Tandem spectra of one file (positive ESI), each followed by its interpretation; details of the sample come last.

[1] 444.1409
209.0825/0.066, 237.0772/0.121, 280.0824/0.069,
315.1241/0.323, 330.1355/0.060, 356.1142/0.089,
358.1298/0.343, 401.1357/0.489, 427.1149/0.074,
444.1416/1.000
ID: Reads as metal adduct ion. Retention 147 s.

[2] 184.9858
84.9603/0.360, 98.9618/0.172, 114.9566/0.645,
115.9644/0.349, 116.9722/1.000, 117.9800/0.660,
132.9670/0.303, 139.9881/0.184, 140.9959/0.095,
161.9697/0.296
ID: Reads as inorganic or metal-containing ion. Retention 141 s.

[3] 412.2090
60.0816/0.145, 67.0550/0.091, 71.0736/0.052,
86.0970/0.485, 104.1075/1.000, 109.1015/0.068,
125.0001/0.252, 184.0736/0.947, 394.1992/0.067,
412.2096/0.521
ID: A weak lead: LPC 9:1;O, C17H34NO8P, [M+H]+. Retention 137 s.
Assigned peaks: m/z 412.2096 C17H35NO8P+ (precursor) | m/z 394.1992 C17H33NO7P+ loss of H2O | m/z 184.0736 C5H15NO4P+ | m/z 125.0001 C2H6O4P+ | m/z 109.1015 C8H13+ | m/z 104.1075 C5H14NO+ | m/z 86.0970 C5H12N+ | m/z 67.0550 C5H7+ | m/z 60.0816 C3H10N+

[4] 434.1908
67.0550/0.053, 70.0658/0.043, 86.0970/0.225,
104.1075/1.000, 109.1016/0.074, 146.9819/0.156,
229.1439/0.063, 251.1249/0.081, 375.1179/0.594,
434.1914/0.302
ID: A weak lead: LPC 9:1;O, C17H34NO8P, [M+Na]+. Retention 138 s.
Assigned peaks: m/z 434.1914 C17H34NNaO8P+ (precursor) | m/z 229.1439 C12H21O4+ | m/z 146.9819 C2H5NaO4P+ | m/z 109.1016 C8H13+ | m/z 104.1075 C5H14NO+ | m/z 86.0970 C5H12N+ | m/z 70.0658 C4H8N+ | m/z 67.0550 C5H7+

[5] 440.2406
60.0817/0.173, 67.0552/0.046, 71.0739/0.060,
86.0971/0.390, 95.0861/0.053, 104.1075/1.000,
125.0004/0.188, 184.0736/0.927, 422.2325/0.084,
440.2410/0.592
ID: A weak lead: PC 11:0, C19H38NO8P, [M+H]+. Retention 146 s.
Assigned peaks: m/z 440.2410 C19H39NO8P+ (precursor) | m/z 422.2325 C19H37NO7P+ loss of H2O | m/z 184.0736 C5H15NO4P+ | m/z 125.0004 C2H6O4P+ | m/z 104.1075 C5H14NO+ | m/z 95.0861 C7H11+ | m/z 86.0971 C5H12N+ | m/z 67.0552 C5H7+ | m/z 60.0817 C3H10N+

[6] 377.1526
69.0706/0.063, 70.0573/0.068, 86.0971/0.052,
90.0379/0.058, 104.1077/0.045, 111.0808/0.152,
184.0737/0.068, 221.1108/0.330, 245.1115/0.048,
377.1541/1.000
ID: Ion formula probably C19H25N2O4S+. Retention 144 s.
Assigned peaks: m/z 377.1541 C19H25N2O4S+ (precursor) | m/z 245.1115 C14H17N2S+ loss of C5H8O4 | m/z 221.1108 C12H17N2S+ loss of C7H8O4 | m/z 184.0737 C9H12O4+• | m/z 111.0808 C7H11O+ | m/z 104.1077 C5H14NO+ | m/z 90.0379 C3H8NS+ | m/z 86.0971 C5H12N+ | m/z 69.0706 C5H9+
Possible structures for C19H24N2O4S [M+H]+ (probability): CCC1(S(=O)(=O)c2cccc(C)c2)CCOC(c2nc(C3CC3)no2)C1 0.08 | CCC1(S(=O)(=O)c2cccc(C)c2)CCOC(c2noc(C3CC3)n2)C1 0.04 | not listed 0.88

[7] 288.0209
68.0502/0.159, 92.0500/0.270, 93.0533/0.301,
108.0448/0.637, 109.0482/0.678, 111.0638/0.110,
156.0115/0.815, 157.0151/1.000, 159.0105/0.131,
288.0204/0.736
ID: Ion formula probably C10H11ClN3O3S+. A better scan would help confirm this. Retention 144 s.
Assigned peaks: m/z 288.0204 C10H11ClN3O3S+ (precursor) | m/z 159.0105 C4H5N3O2S+• | m/z 156.0115 C6H6NO2S+ loss of C4H5ClN2O | m/z 108.0448 C6H6NO+ loss of C4H5ClN2O2S | m/z 92.0500 C6H6N+ loss of C4H5ClN2O3S | m/z 68.0502 C4H6N+

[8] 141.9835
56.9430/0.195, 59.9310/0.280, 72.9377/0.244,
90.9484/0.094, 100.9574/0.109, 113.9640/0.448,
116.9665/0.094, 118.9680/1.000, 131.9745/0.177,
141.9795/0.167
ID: Reads as inorganic or metal-containing ion. Retention 141 s.

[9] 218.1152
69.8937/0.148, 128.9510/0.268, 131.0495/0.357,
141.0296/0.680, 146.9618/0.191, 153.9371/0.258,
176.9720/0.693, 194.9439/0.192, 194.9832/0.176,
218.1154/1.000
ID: Composition C11H17NNaO2+; not identified further. Another ion of the same compound would help confirm this. Retention 144 s.

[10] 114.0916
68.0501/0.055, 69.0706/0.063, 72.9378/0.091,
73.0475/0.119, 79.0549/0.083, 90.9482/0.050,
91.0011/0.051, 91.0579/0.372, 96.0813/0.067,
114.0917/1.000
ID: C6H12NO+; most likely C6H11NO as [M+H]+. No structure assigned. Retention 142 s.

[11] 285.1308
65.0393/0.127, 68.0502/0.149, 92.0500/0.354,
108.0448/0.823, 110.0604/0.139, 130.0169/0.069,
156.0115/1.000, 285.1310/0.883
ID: Fragments with one fitting formula: 110.0604 C6H8NO+, 108.0448 C6H6NO+, 92.0500 C6H6N+, 68.0502 C4H6N+, 65.0393 C5H5+. Retention 142 s.

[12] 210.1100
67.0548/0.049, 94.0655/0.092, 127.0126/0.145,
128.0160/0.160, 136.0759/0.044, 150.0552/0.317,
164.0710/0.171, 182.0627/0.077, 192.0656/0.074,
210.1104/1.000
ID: Composition C9H17NNaO3+; not identified further. Another ion of the same compound would help confirm this. Retention 138 s.

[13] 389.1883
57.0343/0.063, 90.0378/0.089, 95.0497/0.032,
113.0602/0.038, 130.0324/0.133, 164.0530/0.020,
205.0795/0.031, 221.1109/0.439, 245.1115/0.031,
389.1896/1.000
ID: C21H29N2O3S+; most likely C21H28N2O3S as [M+H]+. No structure assigned. Class: Benzene and substituted derivatives. Retention 147 s.
Assigned peaks: m/z 389.1896 C21H29N2O3S+ (precursor) | m/z 245.1115 C14H17N2S+ loss of C7H12O3 | m/z 221.1109 C12H17N2S+ loss of C9H12O3 | m/z 205.0795 C11H13N2S+ loss of C10H16O3 | m/z 164.0530 C9H10NS+ | m/z 130.0324 C5H8NOS+ | m/z 113.0602 C6H9O2+ | m/z 95.0497 C6H7O+ | m/z 90.0378 C3H8NS+ | m/z 57.0343 C3H5O+

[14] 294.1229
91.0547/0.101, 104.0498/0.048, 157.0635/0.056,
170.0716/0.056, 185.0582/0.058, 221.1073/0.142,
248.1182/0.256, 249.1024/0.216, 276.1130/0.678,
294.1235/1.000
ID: C17H16N3O2+; most likely C17H15N3O2 as [M+H]+. No structure assigned. Retention 149 s.
Assigned peaks: m/z 294.1235 C17H16N3O2+ (precursor) | m/z 249.1024 C16H13N2O+ loss of CH3NO | m/z 248.1182 C16H14N3+ loss of CH2O2 | m/z 221.1073 C15H13N2+ loss of C2H3NO2 | m/z 170.0716 C10H8N3+ loss of C7H8O2 | m/z 104.0498 C7H6N+ loss of C10H10N2O2 | m/z 91.0547 C7H7+
Possible structures for C17H15N3O2 [M+H]+ (probability): 4-(6-benzyl-4-hydroxy-5-iminopyrazin-2-yl)phenol, N=c1c(Cc2ccccc2)nc(-c2ccc(O)cc2)cn1O 0.17 | not listed 0.83

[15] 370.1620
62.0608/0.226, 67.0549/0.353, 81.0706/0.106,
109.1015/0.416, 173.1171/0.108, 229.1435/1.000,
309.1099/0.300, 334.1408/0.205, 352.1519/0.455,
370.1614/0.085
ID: A weak lead: LPE 9:1;O, C14H28NO8P, [M+H]+. Retention 137 s.
Assigned peaks: m/z 370.1614 C14H29NO8P+ (precursor) | m/z 309.1099 C12H22O7P+ loss of C2H7NO | m/z 229.1435 C12H21O4+ loss of C2H8NO4P | m/z 173.1171 C9H17O3+ loss of C5H12NO5P | m/z 109.1015 C8H13+ | m/z 81.0706 C6H9+ | m/z 67.0549 C5H7+ | m/z 62.0608 C2H8NO+

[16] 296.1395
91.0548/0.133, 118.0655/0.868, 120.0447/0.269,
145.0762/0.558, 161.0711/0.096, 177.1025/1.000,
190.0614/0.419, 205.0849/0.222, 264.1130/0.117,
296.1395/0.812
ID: Tentative formulas, best first: C17H18N3O2+ (score 0.82, explains 86%). If right, neutral C17H17N3O2, [M+H]+. Assuming C17H18N3O2+: peaks explained: 190.0614 C9H8N3O2+, 177.1025 C10H13N2O+, 161.0711 C9H9N2O+, 145.0762 C9H9N2+, 120.0447 C7H6NO+, 118.0655 C8H8N+, 91.0548 C7H7+. Retention 139 s.

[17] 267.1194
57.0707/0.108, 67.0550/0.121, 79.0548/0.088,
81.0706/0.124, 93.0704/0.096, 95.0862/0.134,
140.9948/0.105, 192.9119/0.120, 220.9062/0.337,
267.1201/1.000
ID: Fragments with one fitting formula: 95.0862 C7H11+, 93.0704 C7H9+, 81.0706 C6H9+, 79.0548 C6H7+, 67.0550 C5H7+, 57.0707 C4H9+. Retention 151 s.

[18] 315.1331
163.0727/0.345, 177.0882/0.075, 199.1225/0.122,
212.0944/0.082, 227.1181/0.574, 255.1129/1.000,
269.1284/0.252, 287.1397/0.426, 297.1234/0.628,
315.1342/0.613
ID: [M+H]+ of C17H18N2O4; a weak lead is C=CC1=C(C)C(=O)NC1=Cc1[nH]c(C=O)c(CCC(=O)O)c1C or something close to it. Class: Tetrapyrroles and derivatives. Retention 150 s.
Assigned peaks: m/z 315.1342 C17H19N2O4+ (precursor) | m/z 287.1397 C16H19N2O3+ loss of CO | m/z 255.1129 C15H15N2O2+ loss of C2H4O2 | m/z 227.1181 C14H15N2O+ loss of C3H4O3 | m/z 177.0882 C6H13N2O4+ loss of C11H6 | m/z 163.0727 C5H11N2O4+ loss of C12H8
Possible structures for C17H18N2O4 [M+H]+ (probability): C=CC1=C(C)C(=O)NC1=Cc1[nH]c(C=O)c(CCC(=O)O)c1C 0.41 | C=CC1=C(C)C(=Cc2[nH]c(C=O)c(CCC(=O)O)c2C)NC1=O 0.23 | not listed 0.36

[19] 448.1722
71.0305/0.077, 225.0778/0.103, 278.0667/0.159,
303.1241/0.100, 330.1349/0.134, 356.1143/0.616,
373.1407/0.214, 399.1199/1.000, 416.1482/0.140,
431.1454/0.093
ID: Tentative formulas, best first: C21H26N3O8+ (score 0.23, explains 87%). Precursor loses CH4O to 416.1482. Retention 148 s.

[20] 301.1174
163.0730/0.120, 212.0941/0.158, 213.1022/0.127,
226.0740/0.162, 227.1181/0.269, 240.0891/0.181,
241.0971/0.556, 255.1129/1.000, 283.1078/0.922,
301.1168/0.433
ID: C16H17N2O4+; most likely C16H16N2O4 as [M+H]+. No structure assigned. Retention 149 s.
Assigned peaks: m/z 301.1168 C16H17N2O4+ (precursor) | m/z 283.1078 C16H15N2O3+ loss of H2O | m/z 255.1129 C15H15N2O2+ loss of CH2O2 | m/z 227.1181 C14H15N2O+ loss of C2H2O3 | m/z 226.0740 C13H10N2O2+• | m/z 213.1022 C13H13N2O+ loss of C3H4O3 | m/z 163.0730 C5H11N2O4+ loss of C11H6

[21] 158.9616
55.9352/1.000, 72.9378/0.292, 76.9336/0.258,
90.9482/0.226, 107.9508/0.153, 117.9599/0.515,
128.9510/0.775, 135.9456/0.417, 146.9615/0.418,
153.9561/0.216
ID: Reads as inorganic or metal-containing ion. Retention 139 s.

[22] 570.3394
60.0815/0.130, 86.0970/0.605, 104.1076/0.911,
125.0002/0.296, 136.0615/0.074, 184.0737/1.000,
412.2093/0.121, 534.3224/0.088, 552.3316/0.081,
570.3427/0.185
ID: A weak lead: LPC 18:1;O3, C26H52NO10P, [M+H]+. A better scan would help confirm this. Retention 148 s.
Assigned peaks: m/z 570.3427 C26H53NO10P+ (precursor) | m/z 552.3316 C26H51NO9P+ loss of H2O | m/z 534.3224 C26H49NO8P+ loss of 2 H2O | m/z 184.0737 C5H15NO4P+ | m/z 136.0615 C4H10NO4+ | m/z 125.0002 C2H6O4P+ | m/z 104.1076 C5H14NO+ | m/z 86.0970 C5H12N+ | m/z 60.0815 C3H10N+

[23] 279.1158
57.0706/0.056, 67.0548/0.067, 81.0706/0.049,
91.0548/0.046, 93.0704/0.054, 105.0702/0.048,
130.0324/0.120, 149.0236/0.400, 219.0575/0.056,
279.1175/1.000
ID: Ion formula probably C14H19N2O2S+. Another ion of the same compound would help confirm this. Retention 142 s.

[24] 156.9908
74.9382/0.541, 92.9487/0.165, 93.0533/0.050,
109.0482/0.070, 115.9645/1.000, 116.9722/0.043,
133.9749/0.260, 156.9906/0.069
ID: Reads as inorganic or metal-containing ion. Retention 143 s.

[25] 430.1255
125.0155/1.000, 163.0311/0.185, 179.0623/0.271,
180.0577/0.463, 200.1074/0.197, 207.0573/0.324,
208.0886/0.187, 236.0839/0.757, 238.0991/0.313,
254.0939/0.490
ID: C19H25ClNO8+; most likely C19H24ClNO8 as [M+H]+. No structure assigned. Retention 149 s.
Assigned peaks: m/z 254.0939 C16H14O3+• | m/z 238.0991 C16H14O2+• | m/z 236.0839 C13H15ClNO+ loss of C6H10O7 | m/z 208.0886 C15H12O+• | m/z 207.0573 C12H12ClO+ | m/z 200.1074 C13H14NO+ | m/z 180.0577 C10H11ClN+ | m/z 179.0623 C11H12Cl+ | m/z 163.0311 C10H8Cl+ | m/z 125.0155 C7H6Cl+
Possible structures for C19H24ClNO8 [M+H]+ (probability): CN(OC1OC(C(=O)O)C(O)C(O)C1O)C1(c2ccccc2Cl)CCCCC1=O (in silico) 0.15 | not listed 0.85

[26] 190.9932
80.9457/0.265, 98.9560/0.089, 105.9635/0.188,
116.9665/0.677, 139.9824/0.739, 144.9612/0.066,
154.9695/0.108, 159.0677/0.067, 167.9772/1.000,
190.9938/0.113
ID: Reads as inorganic or metal-containing ion. Retention 138 s.

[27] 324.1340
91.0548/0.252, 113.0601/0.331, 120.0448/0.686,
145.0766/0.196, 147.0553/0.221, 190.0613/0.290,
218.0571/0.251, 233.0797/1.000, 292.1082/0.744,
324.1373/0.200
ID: Composition C18H18N3O3+; not identified further. A better scan would help confirm this. Retention 145 s.
Assigned peaks: m/z 324.1373 C18H18N3O3+ (precursor) | m/z 292.1082 C17H14N3O2+ loss of CH4O | m/z 233.0797 C11H11N3O3+• | m/z 218.0571 C10H8N3O3+ loss of C8H10 | m/z 190.0613 C9H8N3O2+ loss of C9H10O | m/z 147.0553 C8H7N2O+ loss of C10H11NO2 | m/z 145.0766 C9H9N2+ loss of C9H9NO3 | m/z 120.0448 C7H6NO+ | m/z 113.0601 C6H9O2+ | m/z 91.0548 C7H7+

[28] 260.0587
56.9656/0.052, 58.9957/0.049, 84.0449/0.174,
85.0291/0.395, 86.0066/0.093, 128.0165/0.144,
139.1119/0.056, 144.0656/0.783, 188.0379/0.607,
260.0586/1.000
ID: Tentative formulas, best first: C10H14NO5S+ (score 0.73, explains 75%). If right, neutral C10H13NO5S, [M+H]+. Assuming C10H14NO5S+: fragment formulas: 188.0379 C7H10NO3S+, 144.0656 C6H10NO3+, 128.0165 C5H6NOS+, 86.0066 C3H4NS+, 85.0291 C4H5O2+, 84.0449 C4H6NO+, 58.9957 C2H3S+. Precursor loses C5H8O4 to 128.0165. Retention 139 s.

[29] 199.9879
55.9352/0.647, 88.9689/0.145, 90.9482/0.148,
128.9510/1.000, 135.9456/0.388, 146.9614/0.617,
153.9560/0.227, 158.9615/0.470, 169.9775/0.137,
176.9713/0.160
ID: Reads as inorganic or metal-containing ion. Retention 144 s.

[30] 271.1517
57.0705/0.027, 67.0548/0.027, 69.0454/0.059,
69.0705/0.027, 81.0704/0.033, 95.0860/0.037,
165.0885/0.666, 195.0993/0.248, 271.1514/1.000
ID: Fragments with one fitting formula: 95.0860 C7H11+, 69.0454 C3H5N2+. Retention 140 s.

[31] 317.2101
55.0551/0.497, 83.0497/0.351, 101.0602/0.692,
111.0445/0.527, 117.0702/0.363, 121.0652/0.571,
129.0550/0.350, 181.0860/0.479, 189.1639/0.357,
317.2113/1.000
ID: Fragments with one fitting formula: 129.0550 C6H9O3+, 121.0652 C8H9O+, 117.0702 C9H9+, 111.0445 C6H7O2+, 101.0602 C5H9O2+, 83.0497 C5H7O+, 55.0551 C4H7+. Retention 151 s.

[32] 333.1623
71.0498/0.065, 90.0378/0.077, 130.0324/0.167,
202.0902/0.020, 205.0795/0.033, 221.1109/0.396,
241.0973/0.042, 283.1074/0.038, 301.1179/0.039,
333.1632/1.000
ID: Tentative formulas, best first: C18H25N2O2S+ (score 0.89, explains 87%). If right, neutral C18H24N2O2S, [M+H]+. Assuming C18H25N2O2S+: assigned ions: 241.0973 C14H13N2O2+, 221.1109 C12H17N2S+, 205.0795 C11H13N2S+, 202.0902 C9H16NO2S+, 130.0324 C5H8NOS+, 90.0378 C3H8NS+, 71.0498 C4H7O+. Retention 147 s.

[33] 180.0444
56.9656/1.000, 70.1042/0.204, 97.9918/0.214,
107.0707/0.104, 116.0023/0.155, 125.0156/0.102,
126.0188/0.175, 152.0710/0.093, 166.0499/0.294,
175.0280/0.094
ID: Probably not a sample metabolite as such: calcium adduct ion, CaC6H10N3O+. A better scan would help confirm this. Retention 145 s.

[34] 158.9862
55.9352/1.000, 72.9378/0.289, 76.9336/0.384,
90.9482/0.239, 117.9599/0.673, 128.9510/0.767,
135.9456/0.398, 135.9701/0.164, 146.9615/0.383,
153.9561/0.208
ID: Reads as inorganic or metal-containing ion. Retention 141 s.

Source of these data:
Instrument: Q Exactive Plus
Preparation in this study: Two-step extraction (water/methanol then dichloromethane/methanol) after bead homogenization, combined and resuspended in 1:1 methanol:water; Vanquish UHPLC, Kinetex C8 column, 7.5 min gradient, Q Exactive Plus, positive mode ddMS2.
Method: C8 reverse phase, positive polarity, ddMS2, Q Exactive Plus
Run type: pooled QC
Project: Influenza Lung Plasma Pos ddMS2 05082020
